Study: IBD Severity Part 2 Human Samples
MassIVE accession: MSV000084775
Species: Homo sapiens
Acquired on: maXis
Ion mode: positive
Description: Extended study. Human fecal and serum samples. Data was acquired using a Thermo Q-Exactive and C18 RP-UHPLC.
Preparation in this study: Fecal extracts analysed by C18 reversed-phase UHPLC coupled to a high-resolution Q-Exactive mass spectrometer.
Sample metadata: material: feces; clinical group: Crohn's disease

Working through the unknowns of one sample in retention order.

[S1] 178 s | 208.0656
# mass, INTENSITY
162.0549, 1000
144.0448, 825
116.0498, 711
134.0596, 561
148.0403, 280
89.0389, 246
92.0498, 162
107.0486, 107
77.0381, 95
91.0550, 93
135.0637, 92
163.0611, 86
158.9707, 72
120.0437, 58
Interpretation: Likely formula C7H13NO4S ([M+H]+, ion C7H14NO4S+).

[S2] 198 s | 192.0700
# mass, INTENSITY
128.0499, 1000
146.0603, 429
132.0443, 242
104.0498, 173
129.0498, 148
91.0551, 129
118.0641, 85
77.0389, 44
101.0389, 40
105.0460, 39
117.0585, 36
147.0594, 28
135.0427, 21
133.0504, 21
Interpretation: Probably not a sample metabolite as such: calcium adduct ion, CaC7H12N4+. Confidence 0.59.

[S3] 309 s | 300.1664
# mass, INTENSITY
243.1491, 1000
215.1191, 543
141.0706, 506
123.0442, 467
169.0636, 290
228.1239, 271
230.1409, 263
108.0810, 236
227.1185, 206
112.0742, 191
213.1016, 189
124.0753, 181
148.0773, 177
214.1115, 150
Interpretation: Probably not a sample metabolite as such: calcium adduct ion, CaC14H30NOS+. Confidence 0.52.

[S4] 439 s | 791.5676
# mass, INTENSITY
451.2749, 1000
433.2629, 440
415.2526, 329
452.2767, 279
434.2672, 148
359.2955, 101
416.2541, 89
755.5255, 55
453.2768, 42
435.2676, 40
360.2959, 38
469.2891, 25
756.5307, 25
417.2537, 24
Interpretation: Best ion formula, uncertain: C48H80KO6+. Another ion of the same compound would help confirm this. Confidence 0.52.
Assigned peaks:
  359.2955 = C24H39O2+
  451.2749 = C24H44KO5+
  755.5255 = C48H76KO4+ (loss of 2 H2O)

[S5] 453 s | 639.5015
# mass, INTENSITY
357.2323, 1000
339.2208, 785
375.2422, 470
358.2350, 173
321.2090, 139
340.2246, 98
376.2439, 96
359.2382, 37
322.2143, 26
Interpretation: Best ion formula, uncertain: C36H67N2O7+. This spectrum alone may not be enough to confirm it. Confidence 0.57.
Candidates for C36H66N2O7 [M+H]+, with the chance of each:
  CC(C)CCCCCCCC=CCCC(=O)OC(CCCCCCCCCCC(C)C)CC(=O)NCC(=O)NC(CO)C(=O)O (16%)
  CCCCCC=CCCCCCCCC(=O)OC(CCCCCCCC)CCCCCCC(=O)NCC(=O)NC(CO)C(=O)O (6%)
  none of these (78%)
Assigned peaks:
  357.2323 = C18H33N2O5+

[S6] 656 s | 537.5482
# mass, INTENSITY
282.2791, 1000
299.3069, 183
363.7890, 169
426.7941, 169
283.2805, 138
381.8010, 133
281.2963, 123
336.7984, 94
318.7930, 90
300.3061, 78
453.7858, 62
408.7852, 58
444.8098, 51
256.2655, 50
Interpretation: Likely inorganic or metal-containing ion. This scan alone may not settle the call. Confidence 0.63.

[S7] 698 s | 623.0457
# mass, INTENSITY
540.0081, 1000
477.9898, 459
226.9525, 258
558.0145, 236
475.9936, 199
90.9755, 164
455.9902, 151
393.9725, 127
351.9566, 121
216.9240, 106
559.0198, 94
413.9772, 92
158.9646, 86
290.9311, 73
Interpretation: Likely inorganic or metal-containing ion. This scan alone may not settle the call. Confidence 0.78.

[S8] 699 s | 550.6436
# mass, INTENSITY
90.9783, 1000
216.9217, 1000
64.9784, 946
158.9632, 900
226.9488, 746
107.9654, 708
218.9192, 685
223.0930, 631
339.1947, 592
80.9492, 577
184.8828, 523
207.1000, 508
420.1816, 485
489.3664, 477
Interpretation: Likely inorganic or metal-containing ion. This scan alone may not settle the call. Confidence 0.69.
